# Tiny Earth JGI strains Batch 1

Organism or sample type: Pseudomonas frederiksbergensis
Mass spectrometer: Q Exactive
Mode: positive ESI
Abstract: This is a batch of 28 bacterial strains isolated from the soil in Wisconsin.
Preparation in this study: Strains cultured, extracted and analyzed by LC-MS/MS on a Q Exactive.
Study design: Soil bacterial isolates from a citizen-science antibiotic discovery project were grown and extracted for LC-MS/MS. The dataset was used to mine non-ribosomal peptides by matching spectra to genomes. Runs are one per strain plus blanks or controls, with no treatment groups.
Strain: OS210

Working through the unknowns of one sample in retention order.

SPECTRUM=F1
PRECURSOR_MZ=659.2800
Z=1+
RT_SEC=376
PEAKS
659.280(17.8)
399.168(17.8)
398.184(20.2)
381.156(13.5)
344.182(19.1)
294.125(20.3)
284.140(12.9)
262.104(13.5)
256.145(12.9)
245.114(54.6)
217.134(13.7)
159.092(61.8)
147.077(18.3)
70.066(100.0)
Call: Likely NC(=O)CCC(NC(=O)C(CC(=O)O)NC(=O)C(Cc1c[nH]c2ccccc12)NC(=O)C1CCCN1C(=O)C(N)CC(N)=O)C(=O)O or a close isomer (C29H38N8O10, [M+H]+).
Candidates for C29H38N8O10 [M+H]+, with the chance of each: NC(=O)CCC(NC(=O)C(CC(=O)O)NC(=O)C(Cc1c[nH]c2ccccc12)NC(=O)C1CCCN1C(=O)C(N)CC(N)=O)C(=O)O (0.72); something else (0.28)
Annotated peaks: m/z 659.280 C29H39N8O10+ (precursor); m/z 399.168 C20H23N4O5+; m/z 398.184 C20H24N5O4+; m/z 344.182 C15H26N3O6+; m/z 294.125 C17H16N3O2+; m/z 284.140 C16H18N3O2+; m/z 262.104 C9H16N3O6+; m/z 256.145 C15H18N3O+; m/z 245.114 C10H17N2O5+; m/z 217.134 C13H17N2O+; m/z 159.092 C10H11N2+; m/z 147.077 C5H11N2O3+; m/z 70.066 C4H8N+

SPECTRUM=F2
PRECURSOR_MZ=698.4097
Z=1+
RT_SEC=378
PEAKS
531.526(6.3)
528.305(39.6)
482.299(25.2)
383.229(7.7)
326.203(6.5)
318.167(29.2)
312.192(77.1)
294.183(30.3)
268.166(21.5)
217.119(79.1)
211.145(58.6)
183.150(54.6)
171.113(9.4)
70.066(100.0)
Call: Ion C32H56N7O10+, likely [M+H]+ of C32H55N7O10; structure open.
Annotated peaks: m/z 528.305 C24H42N5O8+; m/z 383.229 C17H35O9+; m/z 318.167 C13H24N3O6+; m/z 312.192 C15H26N3O4+; m/z 294.183 C15H24N3O3+; m/z 268.166 C13H22N3O3+; m/z 217.119 C9H17N2O4+; m/z 211.145 C11H19N2O2+; m/z 183.150 C10H19N2O+; m/z 171.113 C8H15N2O2+; m/z 70.066 C4H8N+

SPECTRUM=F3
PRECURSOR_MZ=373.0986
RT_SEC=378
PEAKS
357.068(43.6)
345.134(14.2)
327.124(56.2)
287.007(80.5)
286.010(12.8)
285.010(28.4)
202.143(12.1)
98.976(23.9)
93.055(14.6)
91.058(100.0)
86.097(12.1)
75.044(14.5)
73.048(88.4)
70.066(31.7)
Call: By mass alone: 93.055 C3H9O3+, 86.097 C5H12N+, 75.044 C3H7O2+.

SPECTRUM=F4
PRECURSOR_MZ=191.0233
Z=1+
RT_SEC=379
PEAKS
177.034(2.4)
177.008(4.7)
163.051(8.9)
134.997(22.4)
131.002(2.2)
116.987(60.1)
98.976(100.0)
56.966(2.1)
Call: Reads as calcium adduct ion (CaC5H11O5+).

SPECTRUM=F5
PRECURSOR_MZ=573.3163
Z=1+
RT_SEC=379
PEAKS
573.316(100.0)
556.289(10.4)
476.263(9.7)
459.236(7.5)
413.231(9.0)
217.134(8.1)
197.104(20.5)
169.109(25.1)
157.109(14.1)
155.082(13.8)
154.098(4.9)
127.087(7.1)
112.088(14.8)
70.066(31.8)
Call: [M+H]+ of C27H40N8O6; a weak lead is NC(N)=NCCCC(N)C(=O)NCC(=O)N1CCCC1C(=O)NC(Cc1ccccc1)C(=O)N1CCCC1C(=O)O or something close to it.
Candidates for C27H40N8O6 [M+H]+, with the chance of each: NC(N)=NCCCC(N)C(=O)NCC(=O)N1CCCC1C(=O)NC(Cc1ccccc1)C(=O)N1CCCC1C(=O)O (0.12); something else (0.88)
Annotated peaks: m/z 573.316 C27H41N8O6+ (precursor); m/z 556.289 C27H38N7O6+; m/z 476.263 C22H34N7O5+; m/z 459.236 C22H31N6O5+; m/z 413.231 C21H29N6O3+; m/z 217.134 C13H17N2O+; m/z 197.104 C8H13N4O2+; m/z 169.109 C7H13N4O+; m/z 157.109 C6H13N4O+; m/z 155.082 C7H11N2O2+; m/z 154.098 C7H12N3O+; m/z 127.087 C6H11N2O+; m/z 112.088 C5H10N3+; m/z 70.066 C4H8N+

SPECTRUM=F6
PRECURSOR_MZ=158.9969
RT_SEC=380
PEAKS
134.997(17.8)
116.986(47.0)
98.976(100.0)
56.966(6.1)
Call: Likely inorganic or metal-containing ion.

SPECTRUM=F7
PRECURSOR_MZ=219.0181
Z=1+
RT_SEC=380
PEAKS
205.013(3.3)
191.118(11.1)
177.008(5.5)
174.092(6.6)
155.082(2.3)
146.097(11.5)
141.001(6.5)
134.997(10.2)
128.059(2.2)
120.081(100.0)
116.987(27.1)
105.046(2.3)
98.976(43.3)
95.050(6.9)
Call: Unknown.

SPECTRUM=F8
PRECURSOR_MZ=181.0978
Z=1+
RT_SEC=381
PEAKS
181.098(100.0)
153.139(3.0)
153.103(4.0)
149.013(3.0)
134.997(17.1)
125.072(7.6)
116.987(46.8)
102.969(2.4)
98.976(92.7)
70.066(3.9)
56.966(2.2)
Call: The ion is C9H13N2O2+. May be an in-source fragment. Much of the strong signal is not assigned to this ion.

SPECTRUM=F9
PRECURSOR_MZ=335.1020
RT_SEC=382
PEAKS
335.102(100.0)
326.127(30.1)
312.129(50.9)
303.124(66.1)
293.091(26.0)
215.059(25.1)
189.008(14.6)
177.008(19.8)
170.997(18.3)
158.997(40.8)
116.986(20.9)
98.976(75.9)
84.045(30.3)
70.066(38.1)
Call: Reads as calcium adduct ion (CaC13H22NO5Na+).

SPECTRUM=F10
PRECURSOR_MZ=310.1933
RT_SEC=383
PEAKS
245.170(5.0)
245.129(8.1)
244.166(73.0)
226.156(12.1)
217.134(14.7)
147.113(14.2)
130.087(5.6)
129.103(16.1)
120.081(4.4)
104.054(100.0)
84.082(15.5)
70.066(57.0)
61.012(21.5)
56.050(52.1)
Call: By mass alone: 129.103 C6H13N2O+, 84.082 C5H10N+.

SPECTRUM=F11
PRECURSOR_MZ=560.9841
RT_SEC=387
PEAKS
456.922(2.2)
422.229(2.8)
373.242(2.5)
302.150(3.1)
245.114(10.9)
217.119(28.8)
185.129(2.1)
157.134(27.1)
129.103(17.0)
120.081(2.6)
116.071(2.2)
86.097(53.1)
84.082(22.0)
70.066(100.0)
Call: By mass alone: 157.134 C8H17N2O+, 129.103 C6H13N2O+.

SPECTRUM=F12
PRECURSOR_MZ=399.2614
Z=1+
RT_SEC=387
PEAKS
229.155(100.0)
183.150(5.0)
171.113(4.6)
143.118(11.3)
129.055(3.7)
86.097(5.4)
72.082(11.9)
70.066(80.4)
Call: [M+H]+ of C19H34N4O5; a weak lead is CCC(C)C(NC(=O)C1CCCN1C(=O)C(NC(=O)C(C)N)C(C)C)C(=O)O or something close to it.
Candidates for C19H34N4O5 [M+H]+, with the chance of each: CCC(C)C(NC(=O)C1CCCN1C(=O)C(NC(=O)C(C)N)C(C)C)C(=O)O (0.36); CC(C)CC(NC(=O)C1CCCN1C(=O)C(NC(=O)C(C)N)C(C)C)C(=O)O (in silico) (0.03); something else (0.61)
Annotated peaks: m/z 229.155 C11H21N2O3+; m/z 183.150 C10H19N2O+; m/z 171.113 C8H15N2O2+; m/z 143.118 C7H15N2O+; m/z 86.097 C5H12N+; m/z 72.082 C4H10N+; m/z 70.066 C4H8N+

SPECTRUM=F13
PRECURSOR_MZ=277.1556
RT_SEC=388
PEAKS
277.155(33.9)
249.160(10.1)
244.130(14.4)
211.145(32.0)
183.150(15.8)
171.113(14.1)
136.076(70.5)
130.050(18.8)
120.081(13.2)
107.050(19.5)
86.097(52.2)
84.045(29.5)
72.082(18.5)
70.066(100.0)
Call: [M+H]+ of C15H20N2O3; a weak lead is Cyclo(Tyr-Leu), CC(C)CC1NC(=O)C(Cc2ccc(O)cc2)NC1=O or something close to it.
Candidates for C15H20N2O3 [M+H]+, with the chance of each: Cyclo(Tyr-Leu), CC(C)CC1NC(=O)C(Cc2ccc(O)cc2)NC1=O (0.20); CCC(C)C1NC(=O)C(Cc2ccc(O)cc2)NC1=O (0.13); something else (0.67)
Annotated peaks: m/z 277.155 C15H21N2O3+ (precursor); m/z 249.160 C14H21N2O2+; m/z 211.145 C11H19N2O2+; m/z 171.113 C8H15N2O2+; m/z 136.076 C8H10NO+; m/z 130.050 C5H8NO3+; m/z 120.081 C8H10N+; m/z 107.050 C7H7O+; m/z 86.097 C5H12N+; m/z 84.045 C4H6NO+; m/z 72.082 C4H10N+; m/z 70.066 C4H8N+

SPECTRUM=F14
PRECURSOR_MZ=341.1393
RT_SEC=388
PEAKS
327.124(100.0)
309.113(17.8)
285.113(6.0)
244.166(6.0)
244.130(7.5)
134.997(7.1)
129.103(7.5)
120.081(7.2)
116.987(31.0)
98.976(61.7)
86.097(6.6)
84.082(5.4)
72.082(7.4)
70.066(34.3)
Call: Losses from the precursor: CH4O to 309.113. By mass alone: 129.103 C6H13N2O+, 120.081 C8H10N+, 86.097 C5H12N+.

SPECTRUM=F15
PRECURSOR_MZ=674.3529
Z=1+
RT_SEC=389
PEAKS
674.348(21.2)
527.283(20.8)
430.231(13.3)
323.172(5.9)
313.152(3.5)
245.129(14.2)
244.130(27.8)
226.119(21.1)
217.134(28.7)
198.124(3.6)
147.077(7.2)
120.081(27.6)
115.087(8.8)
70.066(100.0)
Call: [M+H]+ of C32H47N7O9; a weak lead is CC(C)C(NC(=O)C(CO)NC(=O)C(CCC(N)=O)NC(=O)C1CCCN1C(=O)C1CCCN1C(=O)C(N)Cc1ccccc1)C(=O)O or something close to it.
Candidates for C32H47N7O9 [M+H]+, with the chance of each: CC(C)C(NC(=O)C(CO)NC(=O)C(CCC(N)=O)NC(=O)C1CCCN1C(=O)C1CCCN1C(=O)C(N)Cc1ccccc1)C(=O)O (0.67); something else (0.33)
Annotated peaks: m/z 674.348 C32H48N7O9+ (precursor); m/z 527.283 C23H39N6O8+; m/z 430.231 C18H32N5O7+; m/z 323.172 C15H23N4O4+; m/z 245.129 C14H17N2O2+; m/z 244.130 C10H18N3O4+; m/z 226.119 C10H16N3O3+; m/z 217.134 C13H17N2O+; m/z 147.077 C5H11N2O3+; m/z 120.081 C8H10N+; m/z 115.087 C5H11N2O+; m/z 70.066 C4H8N+

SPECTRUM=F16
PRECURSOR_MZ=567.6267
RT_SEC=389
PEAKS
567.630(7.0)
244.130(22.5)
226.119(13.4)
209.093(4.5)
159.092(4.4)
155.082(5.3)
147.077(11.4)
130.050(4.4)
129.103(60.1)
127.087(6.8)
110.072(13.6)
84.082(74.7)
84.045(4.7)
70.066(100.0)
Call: By mass alone: 155.082 C7H11N2O2+, 147.077 C5H11N2O3+, 129.103 C6H13N2O+, 127.087 C6H11N2O+, 110.072 C5H8N3+, 84.082 C5H10N+.

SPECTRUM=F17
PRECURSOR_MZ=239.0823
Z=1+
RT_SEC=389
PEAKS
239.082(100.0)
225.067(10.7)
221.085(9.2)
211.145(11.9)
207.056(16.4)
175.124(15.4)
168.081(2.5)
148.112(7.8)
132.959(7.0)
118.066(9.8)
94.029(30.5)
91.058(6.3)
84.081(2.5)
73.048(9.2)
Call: Tentative composition C14H11N2O2+. The call may need more than this one scan.
Candidates for C14H10N2O2 [M+H]+, with the chance of each: 3-benzylpyrrolo[1,2-a]pyrazine-1,4-dione, O=C1N=C(Cc2ccccc2)C(=O)n2cccc21 (0.17); something else (0.83)
Annotated peaks: m/z 239.082 C14H11N2O2+ (precursor); m/z 225.067 C13H9N2O2+; m/z 207.056 C13H7N2O+; m/z 168.081 C12H10N+; m/z 118.066 C8H8N+; m/z 94.029 C5H4NO+

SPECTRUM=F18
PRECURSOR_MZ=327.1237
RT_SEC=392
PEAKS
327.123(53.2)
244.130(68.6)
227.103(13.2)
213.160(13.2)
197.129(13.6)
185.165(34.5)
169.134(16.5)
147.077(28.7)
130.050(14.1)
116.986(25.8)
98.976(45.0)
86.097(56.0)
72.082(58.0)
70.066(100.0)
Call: By mass alone: 169.134 C9H17N2O+, 147.077 C5H11N2O3+, 130.050 C5H8NO3+, 86.097 C5H12N+.

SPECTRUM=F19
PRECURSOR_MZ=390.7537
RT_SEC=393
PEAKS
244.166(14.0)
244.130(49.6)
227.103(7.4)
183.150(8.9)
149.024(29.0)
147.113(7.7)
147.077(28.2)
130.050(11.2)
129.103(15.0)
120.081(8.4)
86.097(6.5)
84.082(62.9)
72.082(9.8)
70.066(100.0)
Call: By mass alone: 147.113 C6H15N2O2+, 147.077 C5H11N2O3+, 130.050 C5H8NO3+, 129.103 C6H13N2O+, 120.081 C8H10N+, 86.097 C5H12N+.

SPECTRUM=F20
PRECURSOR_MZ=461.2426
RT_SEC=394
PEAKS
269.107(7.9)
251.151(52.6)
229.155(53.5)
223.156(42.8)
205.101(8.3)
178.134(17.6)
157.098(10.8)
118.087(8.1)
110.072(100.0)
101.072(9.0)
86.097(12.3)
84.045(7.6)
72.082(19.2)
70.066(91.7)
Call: By mass alone: 157.098 C7H13N2O2+, 118.087 C5H12NO2+, 110.072 C5H8N3+, 101.072 C4H9N2O+, 86.097 C5H12N+.

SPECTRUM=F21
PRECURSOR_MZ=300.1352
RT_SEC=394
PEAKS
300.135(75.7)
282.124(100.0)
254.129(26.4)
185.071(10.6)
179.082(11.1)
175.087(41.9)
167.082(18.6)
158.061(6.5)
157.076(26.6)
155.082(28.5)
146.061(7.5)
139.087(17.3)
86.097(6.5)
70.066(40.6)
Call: [M+H]+ of C16H17N3O3; a weak lead is O=C1C2CC3(O)c4ccccc4NC3N2C(=O)C2CCCN12 or something close to it.
Candidates for C16H17N3O3 [M+H]+, with the chance of each: O=C1C2CC3(O)c4ccccc4NC3N2C(=O)C2CCCN12 (0.53); something else (0.47)
Annotated peaks: m/z 300.135 C16H18N3O3+ (precursor); m/z 282.124 C16H16N3O2+; m/z 254.129 C15H16N3O+; m/z 185.071 C11H9N2O+; m/z 179.082 C9H11N2O2+; m/z 175.087 C10H11N2O+; m/z 167.082 C8H11N2O2+; m/z 158.061 C10H8NO+; m/z 157.076 C10H9N2+; m/z 155.082 C7H11N2O2+; m/z 146.061 C9H8NO+; m/z 139.087 C7H11N2O+; m/z 86.097 C5H12N+; m/z 70.066 C4H8N+

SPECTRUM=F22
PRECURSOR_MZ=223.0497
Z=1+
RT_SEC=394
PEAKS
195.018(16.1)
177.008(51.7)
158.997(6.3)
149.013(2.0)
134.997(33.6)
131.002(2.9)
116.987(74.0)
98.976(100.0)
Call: Reads as calcium adduct ion (CaC6H15O6+).

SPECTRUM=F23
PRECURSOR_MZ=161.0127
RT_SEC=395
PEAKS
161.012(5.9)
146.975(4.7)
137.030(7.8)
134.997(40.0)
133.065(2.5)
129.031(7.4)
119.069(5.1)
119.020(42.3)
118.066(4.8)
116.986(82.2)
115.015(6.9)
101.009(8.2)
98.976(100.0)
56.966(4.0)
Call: Reads as magnesium adduct ion (MgC4H9O3S+).

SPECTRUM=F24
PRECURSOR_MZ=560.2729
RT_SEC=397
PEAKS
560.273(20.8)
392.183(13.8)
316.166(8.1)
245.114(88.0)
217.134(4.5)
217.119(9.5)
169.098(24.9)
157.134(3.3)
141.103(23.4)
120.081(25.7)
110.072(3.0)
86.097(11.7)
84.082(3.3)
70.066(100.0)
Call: [M+H]+ of C27H37N5O8; a weak lead is CC(N)C(=O)N1CCCC1C(=O)NC(Cc1ccccc1)C(=O)N1CCCC1C(=O)NC(CCC(=O)O)C(=O)O or something close to it.
Candidates for C27H37N5O8 [M+H]+, with the chance of each: CC(N)C(=O)N1CCCC1C(=O)NC(Cc1ccccc1)C(=O)N1CCCC1C(=O)NC(CCC(=O)O)C(=O)O (0.58); something else (0.42)
Annotated peaks: m/z 560.273 C27H38N5O8+ (precursor); m/z 392.183 C19H26N3O6+; m/z 316.166 C17H22N3O3+; m/z 245.114 C10H17N2O5+; m/z 217.134 C13H17N2O+; m/z 217.119 C9H17N2O4+; m/z 169.098 C8H13N2O2+; m/z 141.103 C7H13N2O+; m/z 120.081 C8H10N+; m/z 86.097 C5H12N+; m/z 70.066 C4H8N+

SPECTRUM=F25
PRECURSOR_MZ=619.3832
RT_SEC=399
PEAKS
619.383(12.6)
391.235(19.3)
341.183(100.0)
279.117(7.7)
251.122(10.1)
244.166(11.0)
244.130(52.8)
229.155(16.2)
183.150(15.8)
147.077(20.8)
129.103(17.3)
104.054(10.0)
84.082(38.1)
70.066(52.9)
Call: By mass alone: 147.077 C5H11N2O3+, 129.103 C6H13N2O+, 84.082 C5H10N+.

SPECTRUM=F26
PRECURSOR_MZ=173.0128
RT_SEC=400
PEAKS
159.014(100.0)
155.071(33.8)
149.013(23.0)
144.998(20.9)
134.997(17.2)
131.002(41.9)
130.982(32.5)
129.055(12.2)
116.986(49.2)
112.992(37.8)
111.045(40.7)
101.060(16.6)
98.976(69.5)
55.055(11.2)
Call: Reads as calcium adduct ion (CaC5H9O4+).

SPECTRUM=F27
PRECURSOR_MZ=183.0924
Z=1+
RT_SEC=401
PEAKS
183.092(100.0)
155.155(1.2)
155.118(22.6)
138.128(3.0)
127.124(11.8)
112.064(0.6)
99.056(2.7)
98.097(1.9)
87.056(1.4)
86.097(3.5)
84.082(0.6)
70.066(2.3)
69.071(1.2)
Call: Unknown.

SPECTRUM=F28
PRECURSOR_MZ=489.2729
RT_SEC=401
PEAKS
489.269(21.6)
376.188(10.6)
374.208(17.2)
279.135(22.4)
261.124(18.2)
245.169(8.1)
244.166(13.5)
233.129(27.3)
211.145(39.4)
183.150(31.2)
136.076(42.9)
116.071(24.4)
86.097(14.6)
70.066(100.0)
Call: [M+H]+ of C25H36N4O6; a weak lead is CC(C)CC(N)C(=O)N1CCCC1C(=O)NC(Cc1ccc(O)cc1)C(=O)N1CCCC1C(=O)O or something close to it.
Candidates for C25H36N4O6 [M+H]+, with the chance of each: CC(C)CC(N)C(=O)N1CCCC1C(=O)NC(Cc1ccc(O)cc1)C(=O)N1CCCC1C(=O)O (0.65); CCC(C)C(N)C(=O)N1CCCC1C(=O)NC(Cc1ccc(O)cc1)C(=O)N1CCCC1C(=O)O (in silico) (0.04); something else (0.31)
Annotated peaks: m/z 489.269 C25H37N4O6+ (precursor); m/z 376.188 C19H26N3O5+; m/z 374.208 C20H28N3O4+; m/z 279.135 C14H19N2O4+; m/z 261.124 C14H17N2O3+; m/z 244.166 C11H22N3O3+; m/z 233.129 C13H17N2O2+; m/z 211.145 C11H19N2O2+; m/z 183.150 C10H19N2O+; m/z 136.076 C8H10NO+; m/z 116.071 C5H10NO2+; m/z 86.097 C5H12N+; m/z 70.066 C4H8N+

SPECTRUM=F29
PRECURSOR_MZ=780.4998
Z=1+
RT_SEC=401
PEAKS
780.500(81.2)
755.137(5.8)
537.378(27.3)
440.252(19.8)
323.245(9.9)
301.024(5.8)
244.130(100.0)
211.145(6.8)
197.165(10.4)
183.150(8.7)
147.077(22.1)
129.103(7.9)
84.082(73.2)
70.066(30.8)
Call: By mass alone: 147.077 C5H11N2O3+, 129.103 C6H13N2O+, 84.082 C5H10N+.
